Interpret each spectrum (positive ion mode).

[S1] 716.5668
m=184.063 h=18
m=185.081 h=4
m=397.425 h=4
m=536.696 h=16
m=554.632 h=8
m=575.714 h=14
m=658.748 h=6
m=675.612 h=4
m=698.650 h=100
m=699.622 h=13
Tentative composition C40H78NO9+. This scan alone may not settle the call. Some main peaks are unassigned, so the spectrum may be mixed. tR 3062 s.

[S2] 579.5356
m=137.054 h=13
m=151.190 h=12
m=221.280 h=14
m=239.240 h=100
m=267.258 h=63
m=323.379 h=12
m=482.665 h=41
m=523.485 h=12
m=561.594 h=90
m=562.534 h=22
Ion formula C37H71O4+; adduct and structure open. This scan alone may not settle the call. tR 3140 s.

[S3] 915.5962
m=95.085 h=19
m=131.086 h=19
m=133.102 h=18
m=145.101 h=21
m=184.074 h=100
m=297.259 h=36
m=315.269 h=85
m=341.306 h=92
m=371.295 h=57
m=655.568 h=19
Small ions: 145.101 C11H13+, 133.102 C10H13+, 131.086 C10H11+, 95.085 C7H11+. tR 3157 s.

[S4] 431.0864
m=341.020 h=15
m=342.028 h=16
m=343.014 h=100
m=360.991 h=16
Ranked ion formulas (unconfirmed): C15H19N4O9S+ 0.32. tR 3022 s.

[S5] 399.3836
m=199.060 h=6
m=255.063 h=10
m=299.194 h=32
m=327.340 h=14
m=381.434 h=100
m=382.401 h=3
Tentative composition C25H51O3+. This scan alone may not settle the call. Some main peaks are unassigned, so the spectrum may be mixed. tR 3123 s.

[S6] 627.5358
m=91.054 h=7 C7H7+
m=95.085 h=17 C7H11+
m=105.070 h=8 C8H9+
m=109.101 h=10 C8H13+
m=119.086 h=13 C9H11+
m=133.101 h=12 C10H13+
m=203.180 h=15 C15H23+
m=341.306 h=100 C21H41O3+
m=395.316 h=7 C24H43O4+
m=627.535 h=99 C41H71O4+ precursor
Tentative composition C41H71O4+. tR 3048 s.

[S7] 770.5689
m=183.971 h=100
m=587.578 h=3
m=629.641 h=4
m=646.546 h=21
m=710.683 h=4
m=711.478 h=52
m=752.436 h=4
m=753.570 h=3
Tentative composition C43H81NO8P+. Some main peaks are unassigned, so the spectrum may be mixed. tR 3117 s.

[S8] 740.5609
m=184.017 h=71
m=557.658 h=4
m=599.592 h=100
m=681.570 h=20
Tentative composition C42H79NO7P+. This scan alone may not settle the call. tR 3097 s.

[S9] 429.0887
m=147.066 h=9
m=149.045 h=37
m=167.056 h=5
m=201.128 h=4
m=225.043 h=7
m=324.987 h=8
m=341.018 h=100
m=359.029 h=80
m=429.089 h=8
Likely siloxane background ion. (p = 0.95). tR 3016 s.

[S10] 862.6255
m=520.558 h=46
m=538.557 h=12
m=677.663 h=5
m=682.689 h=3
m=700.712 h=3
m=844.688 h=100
Ion formula C46H88NO13+; adduct and structure open. This scan alone may not settle the call. Some main peaks are unassigned, so the spectrum may be mixed. tR 3040 s.

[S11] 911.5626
m=282.999 h=55 C9H9NaO7P+
m=629.673 h=28
m=651.631 h=100 C42H83O4+
m=669.703 h=6
Likely the lipid PI 38:3 (C47H85O13P, [M+Na]+). This scan alone may not settle the call. (p = 0.86). tR 3083 s.

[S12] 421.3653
m=95.085 h=23 C7H11+
m=109.101 h=18 C8H13+
m=123.117 h=13 C9H15+
m=137.134 h=8 C10H17+
m=148.067 h=5
m=150.993 h=6
m=253.222 h=5
m=286.238 h=5
m=376.259 h=13
m=421.367 h=100 C25H50NaO3+ precursor
Tentative composition C25H50NaO3+. Another ion of the same compound would help confirm this. (p = 0.63). tR 3123 s.

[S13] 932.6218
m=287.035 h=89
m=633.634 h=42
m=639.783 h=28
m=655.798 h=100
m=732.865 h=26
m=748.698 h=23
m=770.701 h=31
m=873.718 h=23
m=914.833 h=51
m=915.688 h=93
Tentative composition C49H91NO13P+. Some main peaks are unassigned, so the spectrum may be mixed. tR 3157 s.

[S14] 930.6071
m=286.994 h=27
m=354.135 h=16 C20H20NO5+
m=469.441 h=100 C33H57O+
m=470.424 h=71
m=483.446 h=69 C33H57NO+•
m=484.406 h=79
m=832.829 h=25
m=870.667 h=30
m=911.850 h=37
m=912.886 h=56
Tentative composition C49H89NO13P+. (p = 0.65). tR 3114 s.

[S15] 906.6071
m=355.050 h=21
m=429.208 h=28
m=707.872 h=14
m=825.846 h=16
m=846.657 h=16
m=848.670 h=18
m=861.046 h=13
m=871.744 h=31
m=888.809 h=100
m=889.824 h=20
Tentative composition C47H89NO13P+. Some main peaks are unassigned, so the spectrum may be mixed. tR 3078 s.

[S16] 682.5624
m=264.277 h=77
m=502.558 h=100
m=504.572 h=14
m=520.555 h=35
Tentative composition C40H76NO7+. tR 3138 s.

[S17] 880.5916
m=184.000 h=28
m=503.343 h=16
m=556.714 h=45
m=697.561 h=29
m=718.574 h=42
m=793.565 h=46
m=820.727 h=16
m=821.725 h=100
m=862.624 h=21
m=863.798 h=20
Tentative composition C45H87NO13P+. This scan alone may not settle the call. tR 3031 s.

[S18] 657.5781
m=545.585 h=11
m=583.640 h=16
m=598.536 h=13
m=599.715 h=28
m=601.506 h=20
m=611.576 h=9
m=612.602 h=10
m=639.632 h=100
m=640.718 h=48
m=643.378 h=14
Likely inorganic or metal-containing ion. (p = 0.65). tR 3086 s.

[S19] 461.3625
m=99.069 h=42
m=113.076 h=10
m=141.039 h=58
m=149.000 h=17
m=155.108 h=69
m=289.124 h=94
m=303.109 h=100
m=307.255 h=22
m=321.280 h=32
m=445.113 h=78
Ion formula C29H49O4+; adduct and structure open. This scan alone may not settle the call. Some main peaks are unassigned, so the spectrum may be mixed. tR 3019 s.

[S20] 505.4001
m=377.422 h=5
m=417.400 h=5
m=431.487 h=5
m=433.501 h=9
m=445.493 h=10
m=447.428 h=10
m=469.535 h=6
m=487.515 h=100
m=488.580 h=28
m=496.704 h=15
Ion formula C30H53N2O4+; adduct and structure open. This scan alone may not settle the call. tR 3077 s.

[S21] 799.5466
m=120.966 h=8
m=195.003 h=9 C3H9NaO6P+
m=339.290 h=23 C21H39O3+
m=341.306 h=26 C21H41O3+
m=433.234 h=6
m=441.239 h=8 C21H39NaO6P+
m=443.254 h=5 C21H41NaO6P+
m=459.250 h=100
m=461.265 h=53
m=487.281 h=6
Tentative composition C42H81NaO10P+. tR 3102 s.

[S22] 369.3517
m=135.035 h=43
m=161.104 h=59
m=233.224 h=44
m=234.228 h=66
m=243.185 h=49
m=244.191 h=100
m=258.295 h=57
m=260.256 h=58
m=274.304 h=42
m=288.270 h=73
Ion formula C27H45+; adduct and structure open. This scan alone may not settle the call. tR 3101 s.

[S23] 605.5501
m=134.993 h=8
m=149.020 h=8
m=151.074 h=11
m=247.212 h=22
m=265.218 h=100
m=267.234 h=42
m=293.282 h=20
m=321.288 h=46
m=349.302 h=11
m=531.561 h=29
Ion formula C39H73O4+; adduct and structure open. This scan alone may not settle the call. tR 3147 s.

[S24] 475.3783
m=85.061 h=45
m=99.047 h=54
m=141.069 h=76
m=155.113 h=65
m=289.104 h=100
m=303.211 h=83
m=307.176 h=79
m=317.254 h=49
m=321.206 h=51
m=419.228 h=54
Ion formula C30H51O4+; adduct and structure open. This scan alone may not settle the call. Some main peaks are unassigned, so the spectrum may be mixed. tR 3033 s.

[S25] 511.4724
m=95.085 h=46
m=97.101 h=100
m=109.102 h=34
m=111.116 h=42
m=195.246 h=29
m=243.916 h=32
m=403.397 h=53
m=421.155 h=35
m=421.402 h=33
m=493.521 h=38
Tentative composition C32H63O4+. tR 3044 s.

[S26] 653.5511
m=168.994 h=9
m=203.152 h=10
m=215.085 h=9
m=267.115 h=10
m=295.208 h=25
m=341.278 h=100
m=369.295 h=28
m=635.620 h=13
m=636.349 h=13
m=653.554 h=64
Ion formula C43H73O4+; adduct and structure open. This scan alone may not settle the call. Some main peaks are unassigned, so the spectrum may be mixed. tR 3106 s.

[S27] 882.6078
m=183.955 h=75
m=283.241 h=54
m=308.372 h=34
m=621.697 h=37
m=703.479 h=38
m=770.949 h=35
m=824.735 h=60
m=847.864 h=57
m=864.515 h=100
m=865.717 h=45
Tentative composition C45H89NO13P+. Another ion of the same compound would help confirm this. Some main peaks are unassigned, so the spectrum may be mixed. tR 3150 s.

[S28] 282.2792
m=95.085 h=8 C7H11+
m=97.101 h=13 C7H13+
m=111.117 h=10 C8H15+
m=114.091 h=10 C6H12NO+
m=128.107 h=9 C7H14NO+
m=135.117 h=11 C10H15+
m=149.133 h=9 C11H17+
m=247.243 h=35 C18H31+
m=265.253 h=30 C18H33O+
m=282.280 h=100 C18H36NO+ precursor
A weak lead: FA 18:1 amide, C18H35NO, [M+H]+. (p = 0.61). tR 3008 s.

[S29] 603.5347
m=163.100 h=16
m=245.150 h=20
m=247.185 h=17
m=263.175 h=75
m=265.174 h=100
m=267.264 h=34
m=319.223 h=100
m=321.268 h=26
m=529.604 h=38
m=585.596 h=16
Tentative composition C39H71O4+. tR 3016 s.

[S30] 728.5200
m=146.982 h=100 C2H5NaO4P+
m=184.074 h=11
m=441.239 h=3
m=523.474 h=52 C33H63O4+
m=524.477 h=5
m=545.455 h=96
m=546.458 h=9
m=669.448 h=78 C35H67NaO8P+
m=670.453 h=9
m=728.522 h=50 C38H76NNaO8P+ precursor
C38H76NNaO8P+; most likely C38H76NO8P as [M+Na]+. No structure assigned. Likely class: Glycerophospholipids. (p = 0.90). tR 3096 s.

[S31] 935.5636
m=282.970 h=35
m=653.587 h=13
m=675.629 h=100 C44H83O4+
m=693.664 h=4
A weak lead: PI 40:5, C49H85O13P, [M+Na]+. This scan alone may not settle the call. (p = 0.67). tR 3032 s.

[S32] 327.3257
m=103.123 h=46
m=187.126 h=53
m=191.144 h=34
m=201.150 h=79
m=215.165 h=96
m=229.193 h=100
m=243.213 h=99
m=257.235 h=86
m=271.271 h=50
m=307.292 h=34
Ion formula C21H43O2+; adduct and structure open. This scan alone may not settle the call. Some main peaks are unassigned, so the spectrum may be mixed. tR 3122 s.

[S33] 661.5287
m=121.101 h=3
m=264.269 h=56 C18H34N+
m=280.264 h=20 C18H34NO+
m=502.500 h=100 C34H64NO+
m=520.510 h=65 C34H66NO2+
m=600.477 h=3
Likely the lipid PE-Cer 34:1;O2 (C36H73N2O6P, [M+H]+). (p = 0.83). tR 3087 s.

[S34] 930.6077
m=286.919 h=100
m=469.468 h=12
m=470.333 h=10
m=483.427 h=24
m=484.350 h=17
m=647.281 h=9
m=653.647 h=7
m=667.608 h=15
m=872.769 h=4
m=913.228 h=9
Tentative composition C49H89NO13P+. Some main peaks are unassigned, so the spectrum may be mixed. tR 3021 s.

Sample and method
Organism: Homo sapiens
Acquired on: LTQ Orbitrap Velos
Study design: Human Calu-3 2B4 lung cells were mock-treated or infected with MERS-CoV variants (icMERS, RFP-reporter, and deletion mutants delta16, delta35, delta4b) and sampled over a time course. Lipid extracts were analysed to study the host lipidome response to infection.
Sample: treatment: MERS-CoV delta16 mutant infection; method: lipidomics, positive mode; time: 24 hours; material: Calu-3 2B4 cells
Dataset: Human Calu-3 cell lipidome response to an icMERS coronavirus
